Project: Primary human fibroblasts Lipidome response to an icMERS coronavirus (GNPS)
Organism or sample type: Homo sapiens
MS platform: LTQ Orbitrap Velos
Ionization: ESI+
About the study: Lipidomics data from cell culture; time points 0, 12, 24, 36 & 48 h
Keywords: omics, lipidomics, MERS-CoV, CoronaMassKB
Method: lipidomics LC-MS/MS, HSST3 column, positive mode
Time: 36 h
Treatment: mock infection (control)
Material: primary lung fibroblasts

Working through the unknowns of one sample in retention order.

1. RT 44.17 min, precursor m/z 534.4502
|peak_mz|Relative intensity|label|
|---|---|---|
|264.2677|999|C18H34N+|
|422.1789|262||
|282.2787|176|C18H36NO+|
|123.1165|166|C9H15+|
|474.8693|157||
|109.1008|153|C8H13+|
|298.3103|118|C19H40NO+|
|252.2672|117|C17H34N+|
|95.0850|87|C7H11+|
|421.1794|82||
Result: Tentative composition C33H60NO4+.
Structure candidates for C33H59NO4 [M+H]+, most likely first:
  CCCCCCCCCCCCCCC(O)C(O)C(CO)NC(=O)CCCCCCCCc1ccccc1 (in silico): 11%
  none of these: 89%

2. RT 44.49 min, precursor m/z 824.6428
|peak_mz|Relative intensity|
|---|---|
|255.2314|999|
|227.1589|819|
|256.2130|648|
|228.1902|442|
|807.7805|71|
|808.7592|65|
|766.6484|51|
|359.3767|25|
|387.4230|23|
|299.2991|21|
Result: Tentative composition C44H90NO12+. This scan alone may not settle the call. Some main peaks are unassigned, so the spectrum may be mixed.

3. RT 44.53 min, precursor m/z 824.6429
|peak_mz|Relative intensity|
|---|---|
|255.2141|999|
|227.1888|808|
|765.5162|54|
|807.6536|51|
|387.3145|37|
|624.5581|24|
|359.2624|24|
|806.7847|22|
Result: The ion is C44H90NO12+. This scan alone may not settle the call. Some main peaks are unassigned, so the spectrum may be mixed.

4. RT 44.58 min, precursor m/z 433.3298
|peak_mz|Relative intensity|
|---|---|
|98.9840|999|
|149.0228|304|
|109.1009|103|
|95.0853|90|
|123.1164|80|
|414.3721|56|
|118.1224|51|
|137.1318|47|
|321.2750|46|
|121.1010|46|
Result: Tentative composition C27H45O4+. This scan alone may not settle the call.

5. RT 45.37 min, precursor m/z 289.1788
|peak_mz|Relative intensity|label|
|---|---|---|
|289.1774|999|precursor|
|106.0859|750||
|97.0647|519|C6H9O+|
|135.1169|498|C10H15+|
|121.1009|463|C9H13+|
|109.0646|393|C7H9O+|
|149.1323|356|C11H17+|
|135.0800|356|C9H11O+|
|271.2045|350||
|163.1480|348|C12H19+|
Result: The ion is C18H25O3+. This scan alone may not settle the call.
Structure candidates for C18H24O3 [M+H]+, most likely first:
  CC12CCC3C(CCC4=CC(=O)CCC43C)C1COC2=O: 24%
  CC12CCC3C(CCC4=CC(=O)CC43C)C1CCC(=O)O2: 4%
  none of these: 72%

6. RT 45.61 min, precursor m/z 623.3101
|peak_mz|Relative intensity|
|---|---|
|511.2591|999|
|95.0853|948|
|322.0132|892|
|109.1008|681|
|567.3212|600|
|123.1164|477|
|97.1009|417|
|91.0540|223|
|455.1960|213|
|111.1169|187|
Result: By mass alone: 123.1164 C9H15+, 111.1169 C8H15+, 109.1008 C8H13+, 97.1009 C7H13+, 95.0853 C7H11+, 91.0540 C7H7+.

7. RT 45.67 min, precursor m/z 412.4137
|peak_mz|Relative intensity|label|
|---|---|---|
|394.4382|999||
|412.4165|772|precursor|
|97.1010|396|C7H13+|
|111.1166|327|C8H15+|
|338.3769|271|C23H48N+ (C3H6O2 lost)|
|393.4268|203||
|326.3413|191|C21H44NO+ (C5H10O lost)|
|298.3097|178|C19H40NO+|
|301.1403|160||
|382.4032|145|C25H52NO+ (CH2O lost)|
Result: Tentative composition C26H54NO2+. This scan alone may not settle the call.

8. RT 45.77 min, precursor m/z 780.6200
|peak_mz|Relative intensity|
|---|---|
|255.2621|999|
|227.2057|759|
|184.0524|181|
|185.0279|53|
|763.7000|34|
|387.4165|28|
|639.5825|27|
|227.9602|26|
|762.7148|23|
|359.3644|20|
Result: The ion is C42H86NO11+. This scan alone may not settle the call. Some main peaks are unassigned, so the spectrum may be mixed.

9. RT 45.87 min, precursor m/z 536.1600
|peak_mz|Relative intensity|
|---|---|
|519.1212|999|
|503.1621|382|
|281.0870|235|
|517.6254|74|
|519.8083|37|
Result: Likely siloxane background ion. This scan alone may not settle the call.

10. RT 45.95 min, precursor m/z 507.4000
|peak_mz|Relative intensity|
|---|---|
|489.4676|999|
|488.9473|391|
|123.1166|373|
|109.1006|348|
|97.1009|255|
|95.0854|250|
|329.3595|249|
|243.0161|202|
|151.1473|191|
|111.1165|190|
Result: By mass alone: 151.1473 C11H19+, 123.1166 C9H15+, 111.1165 C8H15+, 109.1006 C8H13+, 97.1009 C7H13+, 95.0854 C7H11+.

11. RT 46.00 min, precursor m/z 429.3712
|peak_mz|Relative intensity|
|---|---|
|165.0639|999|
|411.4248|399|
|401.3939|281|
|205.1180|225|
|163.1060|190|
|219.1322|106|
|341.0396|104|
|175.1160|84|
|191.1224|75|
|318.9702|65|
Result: Tentative composition C29H49O2+. Some main peaks are unassigned, so the spectrum may be mixed.

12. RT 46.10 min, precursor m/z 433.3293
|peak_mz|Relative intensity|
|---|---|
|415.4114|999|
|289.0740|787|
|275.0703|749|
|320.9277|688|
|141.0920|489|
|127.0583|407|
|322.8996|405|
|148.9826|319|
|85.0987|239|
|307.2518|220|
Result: Tentative composition C27H45O4+. Some main peaks are unassigned, so the spectrum may be mixed.

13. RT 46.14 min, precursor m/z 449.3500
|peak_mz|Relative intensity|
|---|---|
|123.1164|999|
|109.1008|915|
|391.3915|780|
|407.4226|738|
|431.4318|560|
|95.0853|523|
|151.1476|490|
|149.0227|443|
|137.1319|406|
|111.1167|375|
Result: By mass alone: 151.1476 C11H19+, 137.1319 C10H17+, 123.1164 C9H15+, 111.1167 C8H15+, 109.1008 C8H13+, 95.0853 C7H11+.

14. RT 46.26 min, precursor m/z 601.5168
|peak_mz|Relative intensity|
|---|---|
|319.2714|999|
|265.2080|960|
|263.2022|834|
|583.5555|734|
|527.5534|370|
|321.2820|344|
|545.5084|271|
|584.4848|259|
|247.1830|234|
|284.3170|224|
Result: Tentative composition C39H69O4+. This scan alone may not settle the call.

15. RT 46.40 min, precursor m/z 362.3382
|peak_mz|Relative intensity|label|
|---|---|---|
|362.3382|999|precursor|
|109.1007|11|C8H13+|
|123.1169|10|C9H15+|
|95.0850|6|C7H11+|
Result: Tentative composition C24H44NO+.

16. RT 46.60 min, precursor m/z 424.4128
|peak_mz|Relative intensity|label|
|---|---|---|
|424.4135|999|precursor|
|406.4033|204|C27H52NO+ (H2O lost)|
|368.1114|185||
|312.3609|65|C21H46N+|
|125.0957|58|C8H13O+|
|123.1166|53|C9H15+|
|282.3150|43|C19H40N+|
|109.1009|42|C8H13+|
|95.0852|40|C7H11+|
|367.1082|36||
Result: Tentative composition C27H54NO2+. Another ion of the same compound would help confirm this.

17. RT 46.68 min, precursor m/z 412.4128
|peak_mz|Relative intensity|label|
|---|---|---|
|394.4027|999|C26H52NO+ (H2O lost)|
|412.4146|835|precursor|
|301.1398|615||
|338.3769|512|C23H48N+ (C3H6O2 lost)|
|146.0806|393||
|100.0754|246|C5H10NO+|
|326.3408|225|C21H44NO+ (C5H10O lost)|
|393.4263|190||
|109.1008|178|C8H13+|
|123.1163|146|C9H15+|
Result: Tentative composition C26H54NO2+. This scan alone may not settle the call.

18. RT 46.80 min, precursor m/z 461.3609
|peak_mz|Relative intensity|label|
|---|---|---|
|149.0227|999|C8H5O3+|
|123.1164|175|C9H15+|
|109.1006|125|C8H13+|
|135.0799|123|C9H11O+|
|443.3889|100||
|149.0596|84|C9H9O2+|
|95.0852|84|C7H11+|
|97.1009|65|C7H13+|
|167.0334|63|C8H7O4+|
|120.9951|60||
Result: Ion C29H49O4+, likely [M+H]+ of C29H48O4; structure open. Likely class: Benzene and substituted derivatives.
Structure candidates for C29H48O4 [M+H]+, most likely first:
  1-O-decyl 2-O-undecyl benzene-1,2-dicarboxylate, CCCCCCCCCCCOC(=O)c1ccccc1C(=O)OCCCCCCCCCC: 19%
  2-henicosoxycarbonylbenzoic acid, CCCCCCCCCCCCCCCCCCCCCOC(=O)c1ccccc1C(=O)O: 7%
  1-O-decyl 2-O-(9-methyldecyl) benzene-1,2-dicarboxylate, CCCCCCCCCCOC(=O)c1ccccc1C(=O)OCCCCCCCCC(C)C: 3%
  none of these: 71%

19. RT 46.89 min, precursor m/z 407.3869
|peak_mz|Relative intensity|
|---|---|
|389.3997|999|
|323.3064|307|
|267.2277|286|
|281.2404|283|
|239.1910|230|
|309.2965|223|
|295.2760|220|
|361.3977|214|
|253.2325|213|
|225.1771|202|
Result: The ion is C27H51O2+. This scan alone may not settle the call. Some main peaks are unassigned, so the spectrum may be mixed.

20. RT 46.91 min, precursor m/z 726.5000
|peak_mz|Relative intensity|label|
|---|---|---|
|146.9814|999|C2H5NaO4P+|
|543.4369|950||
|667.4285|588|C35H65NaO8P+ (C3H9N lost)|
|521.4555|440||
|726.5025|336|precursor|
|184.0729|257||
|542.4815|40||
|666.4718|36||
|625.3644|29||
|439.2209|26||
Result: Ion C38H74NNaO8P+, likely [M+Na]+ of C38H74NO8P; structure open. Likely class: Glycerophospholipids.

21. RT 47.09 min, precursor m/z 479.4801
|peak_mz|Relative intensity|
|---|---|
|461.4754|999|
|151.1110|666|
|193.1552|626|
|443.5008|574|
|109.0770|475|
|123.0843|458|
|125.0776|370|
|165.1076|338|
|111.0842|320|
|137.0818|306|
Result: Tentative composition C32H63O2+. Some main peaks are unassigned, so the spectrum may be mixed.

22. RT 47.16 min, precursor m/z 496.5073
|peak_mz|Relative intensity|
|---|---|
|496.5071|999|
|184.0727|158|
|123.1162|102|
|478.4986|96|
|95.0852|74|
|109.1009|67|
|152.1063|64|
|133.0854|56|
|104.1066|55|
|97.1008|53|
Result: Mass differences fit H2O to 478.4986. By mass alone: 123.1162 C9H15+, 109.1009 C8H13+, 104.1066 C5H14NO+, 97.1008 C7H13+, 95.0852 C7H11+.

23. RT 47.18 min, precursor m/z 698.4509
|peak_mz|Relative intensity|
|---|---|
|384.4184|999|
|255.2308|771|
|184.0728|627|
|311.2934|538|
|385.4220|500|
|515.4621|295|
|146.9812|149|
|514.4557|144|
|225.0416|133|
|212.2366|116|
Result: Unknown.

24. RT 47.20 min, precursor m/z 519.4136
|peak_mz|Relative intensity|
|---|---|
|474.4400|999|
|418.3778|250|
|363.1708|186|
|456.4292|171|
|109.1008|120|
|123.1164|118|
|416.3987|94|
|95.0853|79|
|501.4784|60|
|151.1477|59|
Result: By mass alone: 151.1477 C11H19+, 123.1164 C9H15+, 109.1008 C8H13+, 95.0853 C7H11+.

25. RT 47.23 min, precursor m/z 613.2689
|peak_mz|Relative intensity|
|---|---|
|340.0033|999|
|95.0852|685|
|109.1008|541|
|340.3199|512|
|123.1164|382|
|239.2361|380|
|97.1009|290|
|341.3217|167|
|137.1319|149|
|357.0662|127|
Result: By mass alone: 137.1319 C10H17+, 123.1164 C9H15+, 109.1008 C8H13+, 97.1009 C7H13+, 95.0852 C7H11+.

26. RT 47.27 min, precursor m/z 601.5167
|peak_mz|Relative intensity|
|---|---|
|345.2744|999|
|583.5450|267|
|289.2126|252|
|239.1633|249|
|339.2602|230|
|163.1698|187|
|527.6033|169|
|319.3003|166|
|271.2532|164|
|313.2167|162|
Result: Tentative composition C39H69O4+. Some main peaks are unassigned, so the spectrum may be mixed.

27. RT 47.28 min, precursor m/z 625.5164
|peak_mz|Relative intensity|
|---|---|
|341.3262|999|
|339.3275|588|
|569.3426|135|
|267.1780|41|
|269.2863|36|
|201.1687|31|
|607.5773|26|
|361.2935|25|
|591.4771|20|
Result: The ion is C41H69O4+. This scan alone may not settle the call. Some main peaks are unassigned, so the spectrum may be mixed.

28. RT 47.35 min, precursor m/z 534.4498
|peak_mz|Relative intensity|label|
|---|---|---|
|328.3567|999|C21H46NO+|
|309.2776|512|C20H37O2+|
|227.1995|442|C14H27O2+|
|207.1378|415|C13H19O2+|
|109.1011|364|C8H13+|
|516.4843|337||
|420.3992|307||
|123.1168|298|C9H15+|
|95.0856|242|C7H11+|
|97.1010|212|C7H13+|
Result: Tentative composition C33H60NO4+. This scan alone may not settle the call.

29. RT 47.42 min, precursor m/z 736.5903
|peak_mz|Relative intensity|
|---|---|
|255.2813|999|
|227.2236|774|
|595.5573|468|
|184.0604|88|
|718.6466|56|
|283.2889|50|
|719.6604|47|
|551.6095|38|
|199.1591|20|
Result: The ion is C40H82NO10+. This scan alone may not settle the call.

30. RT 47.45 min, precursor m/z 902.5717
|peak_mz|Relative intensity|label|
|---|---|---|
|227.1998|999|C14H27O2+|
|228.2032|202||
|255.2307|126|C16H31O2+|
|199.1683|120|C12H23O2+|
|133.0854|84||
|184.0731|69|C5H15NO4P+|
|283.2620|46|C18H35O2+|
|95.0854|32||
|200.1734|24||
|167.9527|22||
Result: Probably PI 38:5, C47H81O13P, as [M+NH4]+. Another ion of the same compound would help confirm this.
